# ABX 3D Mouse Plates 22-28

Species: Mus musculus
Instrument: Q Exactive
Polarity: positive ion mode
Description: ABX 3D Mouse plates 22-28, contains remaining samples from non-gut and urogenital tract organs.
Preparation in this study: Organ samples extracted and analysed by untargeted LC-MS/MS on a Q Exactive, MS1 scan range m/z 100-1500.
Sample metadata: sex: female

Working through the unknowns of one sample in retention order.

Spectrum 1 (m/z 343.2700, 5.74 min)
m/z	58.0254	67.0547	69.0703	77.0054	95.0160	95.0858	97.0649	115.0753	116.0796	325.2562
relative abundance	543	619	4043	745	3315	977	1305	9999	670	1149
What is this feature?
Low-mass fragments fit 115.0753 C6H11O2+, 97.0649 C6H9O+, 95.0858 C7H11+, 69.0703 C5H9+, 67.0547 C5H7+.

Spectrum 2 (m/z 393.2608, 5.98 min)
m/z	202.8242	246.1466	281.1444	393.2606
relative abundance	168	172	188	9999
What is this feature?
Ion formula probably C21H38NaO5+. This ion alone may not settle the call.

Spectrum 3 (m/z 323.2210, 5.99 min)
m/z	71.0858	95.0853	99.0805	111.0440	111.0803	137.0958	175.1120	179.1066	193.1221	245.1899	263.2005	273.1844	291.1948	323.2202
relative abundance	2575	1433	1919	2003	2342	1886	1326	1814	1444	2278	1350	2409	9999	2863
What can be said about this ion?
Likely formula C19H30O4 ([M+H]+, ion C19H31O4+). Estimated probability 0.81.
Peak assignments: 71.0858 C5H11+ | 95.0853 C7H11+ | 99.0805 C6H11O+ | 111.0440 C6H7O2+ | 111.0803 C7H11O+ | 137.0958 C9H13O+ | 175.1120 C12H15O+ | 179.1066 C11H15O2+ | 193.1221 C12H17O2+ | 245.1899 C17H25O+ | 263.2005 C17H27O2+ | 273.1844 C18H25O2+ | 291.1948 C18H27O3+ | 323.2202 precursor

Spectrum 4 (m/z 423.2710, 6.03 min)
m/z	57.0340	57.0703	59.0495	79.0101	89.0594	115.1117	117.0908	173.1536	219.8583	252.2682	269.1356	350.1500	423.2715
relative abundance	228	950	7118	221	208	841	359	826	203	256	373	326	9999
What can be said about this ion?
Ion formula probably C22H40NaO6+. This ion alone may not settle the call. Estimated probability 0.60.
Peak assignments: 57.0703 C4H9+ | 59.0495 C3H7O+ | 115.1117 C7H15O+ | 117.0908 C6H13O2+ | 173.1536 C10H21O2+ | 269.1356 C12H22NaO5+ | 423.2715 precursor

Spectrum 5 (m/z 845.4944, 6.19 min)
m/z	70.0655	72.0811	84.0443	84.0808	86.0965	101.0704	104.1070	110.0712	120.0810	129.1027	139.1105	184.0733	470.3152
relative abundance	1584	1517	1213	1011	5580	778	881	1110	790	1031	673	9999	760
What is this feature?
Low-mass fragments fit 129.1027 C6H13N2O+, 120.0810 C8H10N+, 110.0712 C5H8N3+, 104.1070 C5H14NO+, 101.0704 C4H9N2O+, 86.0965 C5H12N+, 84.0808 C5H10N+, 84.0443 C4H6NO+, 72.0811 C4H10N+, 70.0655 C4H8N+.

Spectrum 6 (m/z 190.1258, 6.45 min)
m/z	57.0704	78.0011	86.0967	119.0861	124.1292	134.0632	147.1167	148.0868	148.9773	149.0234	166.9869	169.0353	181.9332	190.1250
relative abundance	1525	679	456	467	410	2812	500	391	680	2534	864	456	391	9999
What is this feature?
Likely formula C9H19NOS ([M+H]+, ion C9H20NOS+).

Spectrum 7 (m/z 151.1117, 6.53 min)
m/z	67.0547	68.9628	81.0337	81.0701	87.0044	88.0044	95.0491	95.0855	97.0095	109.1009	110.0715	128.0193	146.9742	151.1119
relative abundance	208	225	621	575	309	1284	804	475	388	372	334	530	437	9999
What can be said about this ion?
Ion formula probably C10H15O+.

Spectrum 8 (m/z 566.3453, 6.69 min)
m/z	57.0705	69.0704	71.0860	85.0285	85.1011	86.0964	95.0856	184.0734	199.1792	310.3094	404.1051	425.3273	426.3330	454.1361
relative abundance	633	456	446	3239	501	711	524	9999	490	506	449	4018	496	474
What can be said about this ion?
Ion formula probably C27H53NO9P+. This ion alone may not settle the call. Estimated probability 0.73.
Peak assignments: 57.0705 C4H9+ | 69.0704 C5H9+ | 71.0860 C5H11+ | 85.0285 C4H5O2+ | 85.1011 C6H13+ | 86.0964 C5H12N+ | 95.0856 C7H11+ | 184.0734 C5H15NO4P+ | 310.3094 C20H40NO+ | 425.3273 C25H45O5+

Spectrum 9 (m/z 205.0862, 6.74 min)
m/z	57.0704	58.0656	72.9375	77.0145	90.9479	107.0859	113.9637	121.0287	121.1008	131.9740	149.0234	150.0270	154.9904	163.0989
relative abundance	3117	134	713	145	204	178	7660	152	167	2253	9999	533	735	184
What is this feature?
Likely Monobutyl phthalate, CCCCOC(=O)c1ccccc1C(=O)O (C12H14O4, [M+H-H2O]+). Estimated probability 0.74.
Peak assignments: 57.0704 C4H9+ (*CCCC) | 149.0234 C8H5O3+ (*C(=O)c1ccccc1C(=O)O)
Chance of each structure for C12H14O4 [M+H-H2O]+: Monobutyl phthalate, CCCCOC(=O)c1ccccc1C(=O)O (74%) | none of these (26%)

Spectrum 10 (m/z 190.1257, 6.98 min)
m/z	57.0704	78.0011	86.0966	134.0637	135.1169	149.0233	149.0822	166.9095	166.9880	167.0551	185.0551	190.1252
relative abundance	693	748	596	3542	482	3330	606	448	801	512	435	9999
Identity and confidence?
Ion formula probably C9H20NOS+. This spectrum alone may not be enough to confirm it.

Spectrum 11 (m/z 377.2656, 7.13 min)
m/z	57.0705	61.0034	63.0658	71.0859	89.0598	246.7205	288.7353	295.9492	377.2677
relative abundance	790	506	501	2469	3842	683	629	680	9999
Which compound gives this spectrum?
A weak lead: MG 18:2, C21H38O4, [M+Na]+. Estimated probability 0.55.
Peak assignments: 57.0705 C4H9+ | 71.0859 C5H11+ | 377.2677 precursor

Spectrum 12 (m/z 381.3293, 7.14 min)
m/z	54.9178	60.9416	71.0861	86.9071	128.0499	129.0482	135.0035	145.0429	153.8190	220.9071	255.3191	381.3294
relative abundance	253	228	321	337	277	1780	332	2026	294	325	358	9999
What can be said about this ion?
Low-mass fragments fit 128.0499 C9H6N+, 71.0861 C5H11+.

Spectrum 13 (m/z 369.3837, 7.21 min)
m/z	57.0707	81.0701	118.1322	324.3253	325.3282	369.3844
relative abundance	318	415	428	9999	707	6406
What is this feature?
[M+H]+ of C23H48N2O; a weak lead is Stearamidopropyl dimethylamine, CCCCCCCCCCCCCCCCCC(=O)NCCCN(C)C or something close to it. Estimated probability 0.60.
Peak assignments: 81.0701 C6H9+ | 324.3253 C21H42NO+ | 369.3844 precursor
Chance of each structure for C23H48N2O [M+H]+: Stearamidopropyl dimethylamine, CCCCCCCCCCCCCCCCCC(=O)NCCCN(C)C (60%) | N-[3-(dimethylamino)propyl]-16-methylheptadecanamide, CC(C)CCCCCCCCCCCCCCC(=O)NCCCN(C)C (5%) | none of these (35%)

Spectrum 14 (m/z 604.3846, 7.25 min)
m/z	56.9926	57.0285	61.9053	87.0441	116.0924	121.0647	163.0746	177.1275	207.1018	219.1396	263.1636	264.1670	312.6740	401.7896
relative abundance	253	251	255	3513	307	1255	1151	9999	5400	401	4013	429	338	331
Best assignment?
Likely Cc1cc(CCC(=O)OCCOCCOCCOC(=O)CCc2cc(C)c(O)c(C(C)(C)C)c2)cc(C(C)(C)C)c1O (C34H50O8, [M+NH4]+). Likely class: Benzene and substituted derivatives. Estimated probability 0.85.
Peak assignments: 87.0441 C4H7O2+ | 121.0647 C8H9O+ | 163.0746 C10H11O2+ | 177.1275 C12H17O+ (*Cc1cc(C)c(O)c(C(C)(C)C)c1) | 207.1018 C12H15O3+ | 263.1636 C16H23O3+ (*CCOC(=O)CCc1cc(C)c(O)c(C(C)(C)C)c1)
Chance of each structure for C34H50O8 [M+NH4]+: Cc1cc(CCC(=O)OCCOCCOCCOC(=O)CCc2cc(C)c(O)c(C(C)(C)C)c2)cc(C(C)(C)C)c1O (85%) | none of these (15%)

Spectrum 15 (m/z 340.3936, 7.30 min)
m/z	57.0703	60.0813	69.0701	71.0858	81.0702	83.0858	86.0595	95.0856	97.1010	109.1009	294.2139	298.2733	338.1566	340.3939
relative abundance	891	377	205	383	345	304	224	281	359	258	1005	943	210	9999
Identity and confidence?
Low-mass fragments fit 109.1009 C8H13+, 97.1010 C7H13+, 95.0856 C7H11+, 86.0595 C4H8NO+, 83.0858 C6H11+, 81.0702 C6H9+, 71.0858 C5H11+, 69.0701 C5H9+, 60.0813 C3H10N+, 57.0703 C4H9+.

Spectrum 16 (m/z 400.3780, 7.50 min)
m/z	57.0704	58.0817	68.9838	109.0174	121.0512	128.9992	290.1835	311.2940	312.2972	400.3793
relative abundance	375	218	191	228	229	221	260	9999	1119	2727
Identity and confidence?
Ion formula probably C24H50NO3+. This scan alone may not settle the call. Estimated probability 0.84.
Peak assignments: 311.2940 C20H39O2+ | 400.3793 precursor
Chance of each structure for C24H50NO3 [M]+: 2-hydroxyethyl-dimethyl-(2-octadecanoyloxyethyl)azanium, CCCCCCCCCCCCCCCCCC(=O)OCC[N+](C)(C)CCO (33%) | none of these (67%)

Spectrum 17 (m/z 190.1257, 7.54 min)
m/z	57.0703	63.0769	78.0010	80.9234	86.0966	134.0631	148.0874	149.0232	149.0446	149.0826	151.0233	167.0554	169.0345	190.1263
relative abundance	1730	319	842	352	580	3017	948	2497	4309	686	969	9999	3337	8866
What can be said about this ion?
Ion formula probably C9H20NOS+. This spectrum alone may not be enough to confirm it.

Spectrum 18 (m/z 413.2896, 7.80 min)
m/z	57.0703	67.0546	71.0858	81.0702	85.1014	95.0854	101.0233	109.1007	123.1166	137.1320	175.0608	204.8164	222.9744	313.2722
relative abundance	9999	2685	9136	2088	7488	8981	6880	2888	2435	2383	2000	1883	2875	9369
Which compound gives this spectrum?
Formula candidates: C23H41O6+ 0.85. Top candidate: [M+H]+ of C23H40O6. If C23H41O6+: fragments: 313.2722 C19H37O3+, 175.0608 C7H11O5+, 137.1320 C10H17+, 123.1166 C9H15+, 109.1007 C8H13+, 101.0233 C4H5O3+, 95.0854 C7H11+, 85.1014 C6H13+, 81.0702 C6H9+, 71.0858 C5H11+, 67.0546 C5H7+, 57.0703 C4H9+.

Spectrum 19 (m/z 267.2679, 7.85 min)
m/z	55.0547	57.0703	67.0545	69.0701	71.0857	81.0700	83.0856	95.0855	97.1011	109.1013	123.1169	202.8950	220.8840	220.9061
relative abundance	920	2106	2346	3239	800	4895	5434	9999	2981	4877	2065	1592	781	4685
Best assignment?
A weak lead: FOH 18:2, C18H34O, [M+H]+. Estimated probability 0.52.
Peak assignments: 55.0547 C4H7+ | 57.0703 C4H9+ | 67.0545 C5H7+ | 69.0701 C5H9+ | 71.0857 C5H11+ | 81.0700 C6H9+ | 83.0856 C6H11+ | 95.0855 C7H11+ | 97.1011 C7H13+ | 109.1013 C8H13+ | 123.1169 C9H15+

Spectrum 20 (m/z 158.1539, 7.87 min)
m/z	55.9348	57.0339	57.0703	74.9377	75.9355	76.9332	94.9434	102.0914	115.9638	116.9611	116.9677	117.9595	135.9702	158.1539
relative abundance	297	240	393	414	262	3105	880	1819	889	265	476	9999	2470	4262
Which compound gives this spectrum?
Ion formula probably C9H20NO+. Some main peaks are unassigned, so the spectrum may be mixed.

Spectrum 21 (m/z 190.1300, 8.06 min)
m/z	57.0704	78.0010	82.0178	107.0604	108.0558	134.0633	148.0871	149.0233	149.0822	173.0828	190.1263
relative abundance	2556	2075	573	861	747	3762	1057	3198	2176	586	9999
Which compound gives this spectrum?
Low-mass fragments fit 57.0704 C4H9+.

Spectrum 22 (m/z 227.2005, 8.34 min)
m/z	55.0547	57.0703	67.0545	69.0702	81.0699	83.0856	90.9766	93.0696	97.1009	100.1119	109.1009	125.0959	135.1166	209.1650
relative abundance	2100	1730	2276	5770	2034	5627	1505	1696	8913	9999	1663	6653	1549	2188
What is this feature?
Composition C14H27O2+; not identified further. Estimated probability 1.00.
Peak assignments: 55.0547 C4H7+ | 57.0703 C4H9+ | 67.0545 C5H7+ | 69.0702 C5H9+ | 81.0699 C6H9+ | 83.0856 C6H11+ | 93.0696 C7H9+ | 97.1009 C7H13+ | 109.1009 C8H13+ | 125.0959 C8H13O+

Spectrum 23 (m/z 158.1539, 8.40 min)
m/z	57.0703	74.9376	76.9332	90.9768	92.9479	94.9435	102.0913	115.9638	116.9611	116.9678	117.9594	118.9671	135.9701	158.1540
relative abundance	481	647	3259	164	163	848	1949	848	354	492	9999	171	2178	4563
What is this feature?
Ion formula probably C9H20NO+. Some main peaks are unassigned, so the spectrum may be mixed.

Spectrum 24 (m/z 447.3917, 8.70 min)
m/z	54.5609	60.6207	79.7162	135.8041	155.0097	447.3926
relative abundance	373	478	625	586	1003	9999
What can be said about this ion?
Composition C26H52N2NaO2+; not identified further. This ion alone may not settle the call.

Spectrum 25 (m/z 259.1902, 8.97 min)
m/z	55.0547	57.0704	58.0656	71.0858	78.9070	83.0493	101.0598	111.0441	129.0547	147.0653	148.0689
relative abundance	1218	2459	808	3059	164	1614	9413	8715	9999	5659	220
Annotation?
[M+H]+ of C14H26O4; probably Mono(2-ethylhexyl) adipate, CCCCC(CC)COC(=O)CCCCC(=O)O or a near isomer. Likely class: Fatty Acyls. Estimated probability 0.83.
Peak assignments: 55.0547 C4H7+ | 57.0704 C4H9+ | 71.0858 C5H11+ | 83.0493 C5H7O+ | 101.0598 C5H9O2+ | 111.0441 C6H7O2+ | 129.0547 C6H9O3+ | 147.0653 C6H11O4+
Chance of each structure for C14H26O4 [M+H]+: Mono(2-ethylhexyl) adipate, CCCCC(CC)COC(=O)CCCCC(=O)O (40%) | Diisobutyl adipate, CC(C)COC(=O)CCCCC(=O)OCC(C)C (4%) | none of these (56%)

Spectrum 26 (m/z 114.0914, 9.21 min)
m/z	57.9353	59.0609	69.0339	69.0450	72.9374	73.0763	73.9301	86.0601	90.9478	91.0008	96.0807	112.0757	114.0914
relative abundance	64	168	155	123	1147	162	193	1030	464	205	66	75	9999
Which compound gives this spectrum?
Composition C6H12NO+; not identified further.

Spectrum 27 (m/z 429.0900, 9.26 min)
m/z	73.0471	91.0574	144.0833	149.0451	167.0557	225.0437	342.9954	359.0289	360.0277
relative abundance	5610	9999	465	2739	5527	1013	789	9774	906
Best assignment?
Likely siloxane background ion. Estimated probability 0.95.

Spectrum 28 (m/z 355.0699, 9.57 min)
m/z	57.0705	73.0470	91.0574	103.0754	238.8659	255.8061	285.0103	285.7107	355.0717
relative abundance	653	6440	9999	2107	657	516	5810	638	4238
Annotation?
Likely siloxane background ion. Estimated probability 0.95.

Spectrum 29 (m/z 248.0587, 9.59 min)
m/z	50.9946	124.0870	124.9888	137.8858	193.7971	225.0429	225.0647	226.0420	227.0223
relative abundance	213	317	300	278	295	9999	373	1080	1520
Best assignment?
Likely siloxane background ion. Estimated probability 0.95.
